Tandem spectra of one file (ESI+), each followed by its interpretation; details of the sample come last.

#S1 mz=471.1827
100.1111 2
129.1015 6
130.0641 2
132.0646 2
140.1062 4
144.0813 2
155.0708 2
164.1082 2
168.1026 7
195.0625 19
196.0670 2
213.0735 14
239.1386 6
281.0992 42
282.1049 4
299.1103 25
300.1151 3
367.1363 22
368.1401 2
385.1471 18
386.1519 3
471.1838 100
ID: Low-mass fragments fit 140.1062 C8H14NO+, 132.0646 C5H10NO3+. Formula: undetermined. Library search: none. tR 418 s.

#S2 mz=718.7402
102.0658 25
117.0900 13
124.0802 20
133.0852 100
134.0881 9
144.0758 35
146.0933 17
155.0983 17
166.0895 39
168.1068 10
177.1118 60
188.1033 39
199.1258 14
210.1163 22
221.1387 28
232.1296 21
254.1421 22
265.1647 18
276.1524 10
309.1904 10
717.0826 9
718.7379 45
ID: Low-mass fragments fit 133.0852 C6H13O3+, 117.0900 C6H13O2+. Formula: undetermined. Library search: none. tR 418 s.

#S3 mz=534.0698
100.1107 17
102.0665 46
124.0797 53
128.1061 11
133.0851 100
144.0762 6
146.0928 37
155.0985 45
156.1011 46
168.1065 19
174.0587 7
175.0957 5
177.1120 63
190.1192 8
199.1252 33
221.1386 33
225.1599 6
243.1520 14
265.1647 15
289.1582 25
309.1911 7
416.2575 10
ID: Low-mass fragments fit 156.1011 C8H14NO2+, 133.0851 C6H13O3+, 128.1061 C7H14NO+, 100.1107 C6H14N+. Formula: undetermined. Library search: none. tR 419 s.

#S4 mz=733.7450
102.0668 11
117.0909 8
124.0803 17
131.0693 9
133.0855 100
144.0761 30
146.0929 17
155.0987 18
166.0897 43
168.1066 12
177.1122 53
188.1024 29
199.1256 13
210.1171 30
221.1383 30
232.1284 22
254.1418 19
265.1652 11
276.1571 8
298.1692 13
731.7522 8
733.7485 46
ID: Low-mass fragments fit 133.0855 C6H13O3+, 131.0693 C6H11O3+. Formula: undetermined. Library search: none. tR 420 s.

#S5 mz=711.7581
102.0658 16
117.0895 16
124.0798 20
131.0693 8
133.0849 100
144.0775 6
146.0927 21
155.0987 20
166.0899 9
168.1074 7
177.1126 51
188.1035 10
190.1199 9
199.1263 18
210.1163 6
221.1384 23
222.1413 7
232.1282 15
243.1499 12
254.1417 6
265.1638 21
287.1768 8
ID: Low-mass fragments fit 133.0849 C6H13O3+, 131.0693 C6H11O3+. Formula: undetermined. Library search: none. tR 420 s.

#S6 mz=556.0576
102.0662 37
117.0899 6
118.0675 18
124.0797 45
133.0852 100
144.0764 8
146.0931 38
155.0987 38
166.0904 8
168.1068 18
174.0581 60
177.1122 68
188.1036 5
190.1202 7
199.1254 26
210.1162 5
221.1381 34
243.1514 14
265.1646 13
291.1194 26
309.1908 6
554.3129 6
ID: Low-mass fragments fit 133.0852 C6H13O3+. Formula: undetermined. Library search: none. tR 421 s.

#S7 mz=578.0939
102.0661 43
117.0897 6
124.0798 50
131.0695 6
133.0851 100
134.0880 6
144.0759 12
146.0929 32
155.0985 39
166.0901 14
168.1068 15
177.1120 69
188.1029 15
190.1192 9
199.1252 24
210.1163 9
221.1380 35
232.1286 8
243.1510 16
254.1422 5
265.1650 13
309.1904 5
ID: Low-mass fragments fit 133.0851 C6H13O3+, 131.0695 C6H11O3+. Formula: undetermined. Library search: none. tR 422 s.

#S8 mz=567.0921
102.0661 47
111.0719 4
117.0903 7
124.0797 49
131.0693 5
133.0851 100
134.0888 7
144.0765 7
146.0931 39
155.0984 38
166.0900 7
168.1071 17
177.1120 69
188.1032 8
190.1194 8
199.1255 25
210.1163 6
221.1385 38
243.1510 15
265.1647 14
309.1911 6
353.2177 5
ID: Low-mass fragments fit 133.0851 C6H13O3+, 131.0693 C6H11O3+, 117.0903 C6H13O2+. Formula: undetermined. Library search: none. tR 423 s.

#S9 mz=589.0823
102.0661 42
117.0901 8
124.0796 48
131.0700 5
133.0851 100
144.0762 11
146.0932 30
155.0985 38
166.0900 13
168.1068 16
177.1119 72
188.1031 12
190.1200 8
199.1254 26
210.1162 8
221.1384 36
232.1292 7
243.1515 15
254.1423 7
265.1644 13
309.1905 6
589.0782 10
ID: Low-mass fragments fit 133.0851 C6H13O3+, 131.0700 C6H11O3+, 117.0901 C6H13O2+. Formula: undetermined. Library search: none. tR 423 s.

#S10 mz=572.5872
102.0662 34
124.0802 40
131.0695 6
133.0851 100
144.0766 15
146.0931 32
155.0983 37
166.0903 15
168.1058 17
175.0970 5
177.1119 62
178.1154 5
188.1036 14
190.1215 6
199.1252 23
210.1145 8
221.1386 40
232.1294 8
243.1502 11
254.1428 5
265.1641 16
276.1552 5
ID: Low-mass fragments fit 133.0851 C6H13O3+, 131.0695 C6H11O3+. Formula: undetermined. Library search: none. tR 424 s.

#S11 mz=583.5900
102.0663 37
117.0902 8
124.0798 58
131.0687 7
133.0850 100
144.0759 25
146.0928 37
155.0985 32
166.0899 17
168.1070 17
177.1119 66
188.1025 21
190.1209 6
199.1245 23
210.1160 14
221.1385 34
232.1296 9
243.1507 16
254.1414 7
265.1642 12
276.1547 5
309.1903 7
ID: Low-mass fragments fit 133.0850 C6H13O3+, 117.0902 C6H13O2+. Formula: undetermined. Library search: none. tR 424 s.

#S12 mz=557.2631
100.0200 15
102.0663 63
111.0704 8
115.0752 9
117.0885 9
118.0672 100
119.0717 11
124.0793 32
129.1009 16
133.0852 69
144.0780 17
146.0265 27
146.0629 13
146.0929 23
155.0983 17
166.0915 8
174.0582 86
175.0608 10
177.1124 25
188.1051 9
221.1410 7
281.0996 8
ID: Low-mass fragments fit 133.0852 C6H13O3+, 115.0752 C6H11O2+. Formula: undetermined. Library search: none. tR 425 s.

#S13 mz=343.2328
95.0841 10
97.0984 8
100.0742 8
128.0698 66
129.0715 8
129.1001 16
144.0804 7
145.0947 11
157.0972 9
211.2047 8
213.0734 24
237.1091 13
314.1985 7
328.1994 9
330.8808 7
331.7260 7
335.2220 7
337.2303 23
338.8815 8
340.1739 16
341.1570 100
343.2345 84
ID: Low-mass fragments fit 128.0698 C6H10NO2+, 95.0841 C7H11+. Formula: undetermined. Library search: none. tR 426 s.

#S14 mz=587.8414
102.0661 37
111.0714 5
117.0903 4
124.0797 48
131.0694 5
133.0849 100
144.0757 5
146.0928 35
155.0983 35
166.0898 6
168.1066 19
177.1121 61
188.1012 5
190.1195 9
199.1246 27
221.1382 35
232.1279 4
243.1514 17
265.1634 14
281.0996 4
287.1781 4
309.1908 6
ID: Low-mass fragments fit 133.0849 C6H13O3+, 131.0694 C6H11O3+. Formula: undetermined. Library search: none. tR 426 s.

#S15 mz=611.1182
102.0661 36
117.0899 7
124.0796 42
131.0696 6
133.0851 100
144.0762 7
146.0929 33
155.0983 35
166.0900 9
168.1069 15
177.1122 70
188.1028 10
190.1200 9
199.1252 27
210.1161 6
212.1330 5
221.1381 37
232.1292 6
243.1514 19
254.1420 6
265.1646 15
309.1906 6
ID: Low-mass fragments fit 133.0851 C6H13O3+, 131.0696 C6H11O3+. Formula: undetermined. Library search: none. tR 427 s.

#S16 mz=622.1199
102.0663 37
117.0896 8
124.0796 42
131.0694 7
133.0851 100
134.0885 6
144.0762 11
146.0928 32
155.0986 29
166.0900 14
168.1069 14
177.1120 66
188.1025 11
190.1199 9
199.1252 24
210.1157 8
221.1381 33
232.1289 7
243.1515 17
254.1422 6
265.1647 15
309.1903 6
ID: Low-mass fragments fit 133.0851 C6H13O3+, 131.0694 C6H11O3+. Formula: undetermined. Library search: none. tR 428 s.

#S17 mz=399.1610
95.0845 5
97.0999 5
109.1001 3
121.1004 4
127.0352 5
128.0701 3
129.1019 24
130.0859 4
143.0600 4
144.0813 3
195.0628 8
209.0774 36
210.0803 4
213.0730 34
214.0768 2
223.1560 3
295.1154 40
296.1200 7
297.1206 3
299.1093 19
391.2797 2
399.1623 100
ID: Low-mass fragments fit 130.0859 C6H12NO2+, 128.0701 C6H10NO2+, 121.1004 C9H13+, 109.1001 C8H13+, 97.0999 C7H13+, 95.0845 C7H11+. Formula: undetermined. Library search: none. tR 428 s.

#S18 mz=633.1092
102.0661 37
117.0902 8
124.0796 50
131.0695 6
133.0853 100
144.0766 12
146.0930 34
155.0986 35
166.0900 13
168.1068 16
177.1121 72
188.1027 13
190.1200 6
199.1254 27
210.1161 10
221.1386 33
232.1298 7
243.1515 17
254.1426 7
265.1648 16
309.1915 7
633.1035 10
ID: Low-mass fragments fit 133.0853 C6H13O3+, 131.0695 C6H11O3+, 117.0902 C6H13O2+. Formula: undetermined. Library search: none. tR 429 s.

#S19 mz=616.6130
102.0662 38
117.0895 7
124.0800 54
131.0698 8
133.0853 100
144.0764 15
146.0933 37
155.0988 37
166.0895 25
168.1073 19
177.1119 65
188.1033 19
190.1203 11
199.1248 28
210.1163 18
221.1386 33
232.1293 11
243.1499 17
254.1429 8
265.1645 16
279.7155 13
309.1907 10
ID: Low-mass fragments fit 133.0853 C6H13O3+, 131.0698 C6H11O3+. Formula: undetermined. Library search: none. tR 429 s.

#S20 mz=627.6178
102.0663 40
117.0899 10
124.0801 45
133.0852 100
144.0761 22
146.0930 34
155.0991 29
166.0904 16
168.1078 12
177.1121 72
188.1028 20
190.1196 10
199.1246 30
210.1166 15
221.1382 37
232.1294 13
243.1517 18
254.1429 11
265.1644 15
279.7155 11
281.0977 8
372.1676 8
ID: Low-mass fragments fit 133.0852 C6H13O3+. Formula: undetermined. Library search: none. tR 430 s.

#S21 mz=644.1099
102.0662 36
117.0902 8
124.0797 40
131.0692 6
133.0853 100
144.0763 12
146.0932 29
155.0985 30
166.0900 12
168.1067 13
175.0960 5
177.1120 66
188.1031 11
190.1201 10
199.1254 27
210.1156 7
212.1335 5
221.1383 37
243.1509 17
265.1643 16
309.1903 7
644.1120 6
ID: Low-mass fragments fit 133.0853 C6H13O3+, 131.0692 C6H11O3+, 117.0902 C6H13O2+. Formula: undetermined. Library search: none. tR 431 s.

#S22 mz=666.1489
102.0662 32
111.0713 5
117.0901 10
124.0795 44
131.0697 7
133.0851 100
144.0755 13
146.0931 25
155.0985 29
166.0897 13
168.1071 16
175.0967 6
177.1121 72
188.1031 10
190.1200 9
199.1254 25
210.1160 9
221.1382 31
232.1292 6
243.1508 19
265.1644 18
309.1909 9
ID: Low-mass fragments fit 133.0851 C6H13O3+, 131.0697 C6H11O3+, 117.0901 C6H13O2+. Formula: undetermined. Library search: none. tR 434 s.

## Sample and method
Organism or sample type: Photorhabdus or Xenorhabdus
MS platform: impact
Preparation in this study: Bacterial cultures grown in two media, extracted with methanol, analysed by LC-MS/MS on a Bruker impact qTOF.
Sample metadata: extract: methanol; method: Bruker impact qTOF LC-MS/MS; material: bacterial culture extract
Title: PhotoXeno Thai screen
